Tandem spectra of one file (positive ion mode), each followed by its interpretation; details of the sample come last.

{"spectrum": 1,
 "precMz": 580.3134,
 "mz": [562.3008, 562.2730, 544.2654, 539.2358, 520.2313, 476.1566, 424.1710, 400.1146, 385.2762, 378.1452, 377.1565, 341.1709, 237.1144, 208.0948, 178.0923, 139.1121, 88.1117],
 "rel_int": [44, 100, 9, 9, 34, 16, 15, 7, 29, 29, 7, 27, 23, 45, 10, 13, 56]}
Fragments with one fitting formula: 139.1121 C9H15O+, 88.1117 C5H14N+. Elutes at 54 s.

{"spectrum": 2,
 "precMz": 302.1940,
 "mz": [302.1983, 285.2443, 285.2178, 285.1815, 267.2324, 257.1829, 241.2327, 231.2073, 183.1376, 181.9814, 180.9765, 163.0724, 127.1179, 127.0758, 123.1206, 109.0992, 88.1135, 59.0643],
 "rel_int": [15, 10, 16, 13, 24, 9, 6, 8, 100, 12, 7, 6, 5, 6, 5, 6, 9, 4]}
Tentative composition C15H28NO5+. Elutes at 55 s.
Fragment ions: 302.1983 C15H28NO5+ (precursor) | 183.1376 C11H19O2+ | 127.0758 C7H11O2+

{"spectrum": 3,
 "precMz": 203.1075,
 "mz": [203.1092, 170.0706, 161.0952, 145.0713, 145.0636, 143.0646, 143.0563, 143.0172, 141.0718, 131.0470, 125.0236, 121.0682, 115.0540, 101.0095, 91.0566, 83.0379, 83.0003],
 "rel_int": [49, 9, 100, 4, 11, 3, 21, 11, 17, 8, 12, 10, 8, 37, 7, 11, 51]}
Fragments with one fitting formula: 115.0540 C9H7+. Elutes at 58 s.

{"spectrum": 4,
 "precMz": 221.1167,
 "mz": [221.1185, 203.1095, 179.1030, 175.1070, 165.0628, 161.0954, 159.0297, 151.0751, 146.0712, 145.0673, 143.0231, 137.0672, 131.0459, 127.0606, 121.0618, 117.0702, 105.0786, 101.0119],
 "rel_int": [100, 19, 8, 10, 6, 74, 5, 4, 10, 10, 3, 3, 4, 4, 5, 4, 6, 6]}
Ion C13H17O3+, likely [M+H]+ of C13H16O3; structure open. Elutes at 58 s.
Fragment ions: 221.1185 C13H17O3+ (precursor) | 161.0954 C11H13O+ loss of C2H4O2 | 151.0751 C9H11O2+ loss of C4H6O | 117.0702 C9H9+

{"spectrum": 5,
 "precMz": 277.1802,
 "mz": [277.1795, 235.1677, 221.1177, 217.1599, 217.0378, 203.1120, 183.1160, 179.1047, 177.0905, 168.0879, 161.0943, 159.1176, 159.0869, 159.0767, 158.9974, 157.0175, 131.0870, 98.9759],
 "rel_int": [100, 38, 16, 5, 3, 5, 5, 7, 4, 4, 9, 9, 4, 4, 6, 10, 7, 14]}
Tentative composition C17H25O3+. A better scan would help confirm this. Elutes at 60 s.

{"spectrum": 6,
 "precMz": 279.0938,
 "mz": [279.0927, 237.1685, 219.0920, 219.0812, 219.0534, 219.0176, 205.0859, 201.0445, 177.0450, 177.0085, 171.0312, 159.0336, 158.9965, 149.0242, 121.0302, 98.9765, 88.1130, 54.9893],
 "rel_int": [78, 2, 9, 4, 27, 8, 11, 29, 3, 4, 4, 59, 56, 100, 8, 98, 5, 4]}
The ion is C18H16OP+. Some main peaks are unassigned, so the spectrum may be mixed. Elutes at 60 s.

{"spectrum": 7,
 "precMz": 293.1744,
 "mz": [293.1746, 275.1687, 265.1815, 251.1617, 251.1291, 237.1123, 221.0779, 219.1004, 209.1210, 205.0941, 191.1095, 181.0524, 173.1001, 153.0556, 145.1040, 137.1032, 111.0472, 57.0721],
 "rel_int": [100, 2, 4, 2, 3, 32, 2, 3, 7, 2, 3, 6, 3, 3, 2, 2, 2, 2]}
Tentative composition C17H25O4+. A better scan would help confirm this. Elutes at 61 s.
Fragment ions: 293.1746 C17H25O4+ (precursor) | 251.1291 C14H19O4+ loss of C3H6 | 237.1123 C13H17O4+ loss of C4H8 | 219.1004 C13H15O3+ loss of C4H10O | 153.0556 C8H9O3+

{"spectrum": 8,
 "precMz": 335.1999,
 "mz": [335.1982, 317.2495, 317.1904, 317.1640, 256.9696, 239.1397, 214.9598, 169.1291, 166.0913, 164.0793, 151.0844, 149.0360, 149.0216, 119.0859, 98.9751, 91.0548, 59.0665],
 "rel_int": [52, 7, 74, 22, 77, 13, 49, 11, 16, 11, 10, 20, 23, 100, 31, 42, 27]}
Tentative composition C18H32NaO2S+. Another ion of the same compound would help confirm this. Elutes at 61 s.

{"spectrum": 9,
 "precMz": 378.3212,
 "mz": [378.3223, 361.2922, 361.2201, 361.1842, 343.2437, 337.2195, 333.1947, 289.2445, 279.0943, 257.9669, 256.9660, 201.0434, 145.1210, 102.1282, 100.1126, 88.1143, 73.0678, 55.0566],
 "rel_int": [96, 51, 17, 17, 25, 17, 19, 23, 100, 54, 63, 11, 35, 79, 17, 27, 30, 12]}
Fragments with one fitting formula: 102.1282 C6H16N+, 100.1126 C6H14N+. Elutes at 61 s.

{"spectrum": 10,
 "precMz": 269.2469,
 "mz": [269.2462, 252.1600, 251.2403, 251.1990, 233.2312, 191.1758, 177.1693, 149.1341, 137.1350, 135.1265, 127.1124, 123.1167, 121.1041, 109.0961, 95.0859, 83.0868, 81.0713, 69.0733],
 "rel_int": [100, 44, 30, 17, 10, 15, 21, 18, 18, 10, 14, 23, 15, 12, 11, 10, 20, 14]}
Tentative composition C17H33O2+. Elutes at 63 s.

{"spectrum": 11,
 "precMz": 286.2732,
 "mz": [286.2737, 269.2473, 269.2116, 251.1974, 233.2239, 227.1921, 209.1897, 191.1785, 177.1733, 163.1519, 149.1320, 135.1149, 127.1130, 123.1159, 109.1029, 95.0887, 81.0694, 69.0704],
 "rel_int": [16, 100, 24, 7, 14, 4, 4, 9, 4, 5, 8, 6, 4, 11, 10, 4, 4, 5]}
Tentative composition C17H36NO2+. Another ion of the same compound would help confirm this. Elutes at 63 s.
Fragment ions: 286.2737 C17H36NO2+ (precursor) | 269.2473 C17H33O2+ loss of NH3 | 191.1785 C14H23+ loss of C3H13NO2 | 149.1320 C11H17+ | 123.1159 C9H15+ | 69.0704 C5H9+

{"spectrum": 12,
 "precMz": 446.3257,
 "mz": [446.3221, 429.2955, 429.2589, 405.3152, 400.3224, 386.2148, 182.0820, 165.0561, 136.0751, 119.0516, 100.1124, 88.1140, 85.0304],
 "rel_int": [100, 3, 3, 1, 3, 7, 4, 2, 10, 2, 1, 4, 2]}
Precursor loses CH2O2 to 400.3224. Fragments with one fitting formula: 100.1124 C6H14N+. Elutes at 64 s.

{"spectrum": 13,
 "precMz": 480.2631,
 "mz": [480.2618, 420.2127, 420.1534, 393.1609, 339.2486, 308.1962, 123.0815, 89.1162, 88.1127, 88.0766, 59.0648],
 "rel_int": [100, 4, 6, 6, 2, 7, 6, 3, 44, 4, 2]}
Fragments with one fitting formula: 123.0815 C8H11O+, 88.1127 C5H14N+, 88.0766 C4H10NO+. Elutes at 64 s.

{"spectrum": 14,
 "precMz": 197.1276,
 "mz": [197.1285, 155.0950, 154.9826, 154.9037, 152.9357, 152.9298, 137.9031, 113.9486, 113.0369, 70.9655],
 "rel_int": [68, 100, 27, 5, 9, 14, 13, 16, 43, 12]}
Tentative composition C10H17N2O2+. A better scan would help confirm this. Elutes at 65 s.

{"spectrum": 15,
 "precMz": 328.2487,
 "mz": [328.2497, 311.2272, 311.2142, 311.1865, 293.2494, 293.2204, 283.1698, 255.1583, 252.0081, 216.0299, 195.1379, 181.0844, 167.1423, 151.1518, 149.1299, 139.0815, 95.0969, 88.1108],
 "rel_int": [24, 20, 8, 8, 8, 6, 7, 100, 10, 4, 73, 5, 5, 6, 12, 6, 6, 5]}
Ranked ion formulas (unconfirmed): C18H34NO4+ (score 0.13, explains 35%). Elutes at 68 s.

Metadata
Organism or sample type: Mus musculus
Health: diabetic
Material: kidney
Genotype: db/db
Enos background: +/+
Project: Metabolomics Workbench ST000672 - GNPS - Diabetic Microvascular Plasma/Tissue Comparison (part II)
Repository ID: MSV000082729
